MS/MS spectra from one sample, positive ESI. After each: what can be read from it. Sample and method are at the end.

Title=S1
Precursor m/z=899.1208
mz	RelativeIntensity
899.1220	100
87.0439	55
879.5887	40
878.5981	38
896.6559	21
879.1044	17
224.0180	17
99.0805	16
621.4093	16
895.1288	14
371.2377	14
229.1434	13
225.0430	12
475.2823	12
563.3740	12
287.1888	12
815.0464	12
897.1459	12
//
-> Fragments with one fitting formula: 99.0805 C6H11O+, 87.0439 C4H7O2+. RT 567 s.

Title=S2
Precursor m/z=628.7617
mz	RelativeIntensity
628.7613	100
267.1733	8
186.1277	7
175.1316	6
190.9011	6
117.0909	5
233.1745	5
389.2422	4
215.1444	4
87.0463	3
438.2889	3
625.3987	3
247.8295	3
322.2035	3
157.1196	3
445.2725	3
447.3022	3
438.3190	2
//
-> Likely inorganic or metal-containing ion. This scan alone may not settle the call. Confidence 0.78. RT 569 s.

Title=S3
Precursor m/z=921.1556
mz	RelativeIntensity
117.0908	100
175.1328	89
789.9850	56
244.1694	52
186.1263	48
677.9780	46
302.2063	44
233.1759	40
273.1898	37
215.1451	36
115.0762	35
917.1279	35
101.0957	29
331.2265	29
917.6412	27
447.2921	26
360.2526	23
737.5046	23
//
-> Fragments with one fitting formula: 117.0908 C6H13O2+. RT 571 s.

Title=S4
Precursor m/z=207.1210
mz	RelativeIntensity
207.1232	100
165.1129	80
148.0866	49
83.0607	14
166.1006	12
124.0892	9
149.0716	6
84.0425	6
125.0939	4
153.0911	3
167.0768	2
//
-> Fragments with one fitting formula: 83.0607 C4H7N2+. RT 573 s.

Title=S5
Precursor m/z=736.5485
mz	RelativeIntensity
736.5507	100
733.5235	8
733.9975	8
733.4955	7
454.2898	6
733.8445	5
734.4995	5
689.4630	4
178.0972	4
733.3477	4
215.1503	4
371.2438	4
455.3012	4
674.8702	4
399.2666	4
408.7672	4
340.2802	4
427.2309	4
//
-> Composition C44H75NNaO6+; not identified further. This ion alone may not settle the call. RT 574 s.

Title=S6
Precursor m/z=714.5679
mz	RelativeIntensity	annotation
414.3011	100	C26H40NO3+
415.3067	24
211.1472	8	C16H19+
339.2646	8
87.0435	6	C4H7O2+
696.5553	5	C44H74NO5+ (H2O lost)
213.1634	4	C16H21+
711.4731	4
416.3079	4
225.1571	4
711.5478	4
321.2547	4
697.1836	4
201.1712	4
243.2044	4
414.2278	4
185.1339	3
432.3075	3
//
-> Likely formula C44H75NO6 ([M+H]+, ion C44H76NO6+). Likely class: Steroids and steroid derivatives. Confidence 0.74. RT 574 s.

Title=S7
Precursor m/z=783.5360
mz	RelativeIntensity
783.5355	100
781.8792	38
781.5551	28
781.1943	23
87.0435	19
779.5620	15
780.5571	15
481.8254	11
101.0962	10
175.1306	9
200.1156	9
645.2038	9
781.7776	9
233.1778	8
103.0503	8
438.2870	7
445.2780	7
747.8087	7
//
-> Fragments with one fitting formula: 103.0503 C3H7N2O2+, 101.0962 C6H13O+, 87.0435 C4H7O2+. RT 575 s.

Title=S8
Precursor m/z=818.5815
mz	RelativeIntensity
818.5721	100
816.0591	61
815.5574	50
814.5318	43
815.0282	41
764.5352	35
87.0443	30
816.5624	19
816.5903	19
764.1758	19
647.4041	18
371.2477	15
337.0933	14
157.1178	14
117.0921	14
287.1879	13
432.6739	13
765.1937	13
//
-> Fragments with one fitting formula: 87.0443 C4H7O2+. RT 576 s.

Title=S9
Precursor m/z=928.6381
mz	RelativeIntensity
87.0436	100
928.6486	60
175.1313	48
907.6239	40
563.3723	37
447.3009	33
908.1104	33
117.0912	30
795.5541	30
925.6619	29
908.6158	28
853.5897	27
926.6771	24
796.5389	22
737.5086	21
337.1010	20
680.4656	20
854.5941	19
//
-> Fragments with one fitting formula: 117.0912 C6H13O2+, 87.0436 C4H7O2+. RT 576 s.

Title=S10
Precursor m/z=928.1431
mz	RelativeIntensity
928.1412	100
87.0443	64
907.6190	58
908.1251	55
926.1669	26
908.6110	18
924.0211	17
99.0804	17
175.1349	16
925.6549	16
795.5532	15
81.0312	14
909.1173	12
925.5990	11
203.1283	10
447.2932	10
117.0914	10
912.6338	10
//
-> Fragments with one fitting formula: 117.0914 C6H13O2+, 99.0804 C6H11O+, 87.0443 C4H7O2+. RT 579 s.

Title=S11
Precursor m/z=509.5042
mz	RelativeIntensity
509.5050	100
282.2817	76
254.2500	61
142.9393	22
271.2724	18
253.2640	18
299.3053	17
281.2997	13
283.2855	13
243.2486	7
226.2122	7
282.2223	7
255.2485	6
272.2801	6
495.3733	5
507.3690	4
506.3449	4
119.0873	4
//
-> Composition C32H65N2O2+; not identified further. This scan alone may not settle the call. RT 580 s.

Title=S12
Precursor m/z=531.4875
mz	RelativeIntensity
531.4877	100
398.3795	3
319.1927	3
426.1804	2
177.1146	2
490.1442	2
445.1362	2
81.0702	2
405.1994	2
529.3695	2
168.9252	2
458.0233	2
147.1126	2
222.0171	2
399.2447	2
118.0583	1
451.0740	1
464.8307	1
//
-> Tentative composition C32H64N2NaO2+. This ion alone may not settle the call. RT 581 s.

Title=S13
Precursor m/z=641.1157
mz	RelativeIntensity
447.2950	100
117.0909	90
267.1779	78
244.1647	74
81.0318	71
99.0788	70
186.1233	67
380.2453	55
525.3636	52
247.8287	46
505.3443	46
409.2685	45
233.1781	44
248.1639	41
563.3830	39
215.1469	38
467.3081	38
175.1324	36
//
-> Tentative composition C30H25O16+. This scan alone may not settle the call. Some main peaks are unassigned, so the spectrum may be mixed. RT 586 s.

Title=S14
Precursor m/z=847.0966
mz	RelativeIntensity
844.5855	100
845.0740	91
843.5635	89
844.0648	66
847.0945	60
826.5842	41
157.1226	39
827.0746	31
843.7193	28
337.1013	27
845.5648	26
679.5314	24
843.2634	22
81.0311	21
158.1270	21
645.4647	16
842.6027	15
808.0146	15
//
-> Fragments with one fitting formula: 157.1226 C9H17O2+. RT 588 s.

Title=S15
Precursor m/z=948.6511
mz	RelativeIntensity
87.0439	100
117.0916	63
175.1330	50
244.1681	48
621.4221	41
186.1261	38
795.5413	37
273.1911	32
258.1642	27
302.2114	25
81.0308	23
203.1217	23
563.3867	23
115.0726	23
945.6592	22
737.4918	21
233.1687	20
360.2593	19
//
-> Fragments with one fitting formula: 117.0916 C6H13O2+, 87.0439 C4H7O2+. RT 590 s.

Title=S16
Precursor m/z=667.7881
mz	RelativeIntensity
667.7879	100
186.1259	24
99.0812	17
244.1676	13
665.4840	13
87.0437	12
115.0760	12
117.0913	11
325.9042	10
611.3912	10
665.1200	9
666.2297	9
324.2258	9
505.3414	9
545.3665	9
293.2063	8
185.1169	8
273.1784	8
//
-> Likely inorganic or metal-containing ion. This scan alone may not settle the call. Confidence 0.64. RT 591 s.

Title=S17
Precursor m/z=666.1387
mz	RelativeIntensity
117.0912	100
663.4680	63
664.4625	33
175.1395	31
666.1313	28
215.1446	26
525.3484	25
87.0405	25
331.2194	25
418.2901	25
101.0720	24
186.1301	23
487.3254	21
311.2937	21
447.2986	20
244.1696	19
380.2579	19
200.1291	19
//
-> Likely inorganic or metal-containing ion. This scan alone may not settle the call. Confidence 0.70. RT 593 s.

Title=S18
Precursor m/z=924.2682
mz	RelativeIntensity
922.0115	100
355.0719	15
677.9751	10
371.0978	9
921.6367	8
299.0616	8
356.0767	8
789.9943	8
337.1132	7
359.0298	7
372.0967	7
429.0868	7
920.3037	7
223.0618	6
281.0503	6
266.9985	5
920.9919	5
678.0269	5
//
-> Likely siloxane background ion. This scan alone may not settle the call. Confidence 0.93. RT 593 s.

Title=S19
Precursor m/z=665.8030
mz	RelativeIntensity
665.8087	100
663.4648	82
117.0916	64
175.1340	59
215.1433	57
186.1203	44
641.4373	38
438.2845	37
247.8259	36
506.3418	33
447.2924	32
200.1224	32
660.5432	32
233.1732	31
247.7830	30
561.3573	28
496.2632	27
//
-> Likely inorganic or metal-containing ion. This scan alone may not settle the call. Confidence 0.74. RT 594 s.

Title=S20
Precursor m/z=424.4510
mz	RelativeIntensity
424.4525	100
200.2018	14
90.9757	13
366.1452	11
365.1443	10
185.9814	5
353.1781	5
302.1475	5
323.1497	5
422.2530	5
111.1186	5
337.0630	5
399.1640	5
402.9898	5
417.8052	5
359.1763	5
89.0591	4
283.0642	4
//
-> Tentative composition C28H58NO+. RT 596 s.

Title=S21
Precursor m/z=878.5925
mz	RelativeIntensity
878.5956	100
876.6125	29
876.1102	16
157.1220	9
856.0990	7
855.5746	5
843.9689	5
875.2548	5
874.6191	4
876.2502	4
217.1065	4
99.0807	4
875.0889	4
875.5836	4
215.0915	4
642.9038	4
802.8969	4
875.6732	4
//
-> Fragments with one fitting formula: 157.1220 C9H17O2+, 99.0807 C6H11O+. RT 598 s.

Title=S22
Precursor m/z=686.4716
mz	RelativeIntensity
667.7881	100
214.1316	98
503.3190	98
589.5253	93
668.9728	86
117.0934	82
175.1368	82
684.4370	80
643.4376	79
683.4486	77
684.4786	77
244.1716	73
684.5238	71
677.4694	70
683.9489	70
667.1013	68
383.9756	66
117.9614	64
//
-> Tentative composition C34H64N5O9+. This scan alone may not settle the call. RT 605 s.

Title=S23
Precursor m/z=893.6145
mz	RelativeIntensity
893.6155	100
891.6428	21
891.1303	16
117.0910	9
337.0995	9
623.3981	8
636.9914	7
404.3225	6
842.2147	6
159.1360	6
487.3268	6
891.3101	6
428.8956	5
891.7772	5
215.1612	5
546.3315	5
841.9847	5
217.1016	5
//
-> Fragments with one fitting formula: 117.0910 C6H13O2+. RT 607 s.

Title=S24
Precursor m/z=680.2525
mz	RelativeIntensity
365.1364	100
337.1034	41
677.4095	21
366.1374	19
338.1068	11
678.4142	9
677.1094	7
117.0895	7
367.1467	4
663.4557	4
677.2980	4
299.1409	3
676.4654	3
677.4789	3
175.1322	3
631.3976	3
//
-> Tentative formulas, best first: C30H43NNaO15+ (57% of fragment height). RT 607 s.

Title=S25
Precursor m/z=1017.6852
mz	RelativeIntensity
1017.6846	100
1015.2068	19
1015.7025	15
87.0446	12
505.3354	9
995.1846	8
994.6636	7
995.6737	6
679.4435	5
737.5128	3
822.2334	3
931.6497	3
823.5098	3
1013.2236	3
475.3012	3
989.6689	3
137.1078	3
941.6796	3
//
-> Fragments with one fitting formula: 137.1078 C8H13N2+, 87.0446 C4H7O2+. RT 611 s.

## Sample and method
Sample origin: Homo sapiens
Instrument: maXis
Material: feces
Dataset: Danone fermentation study
Tags: fecal, fermentation, fermented foods
Accession: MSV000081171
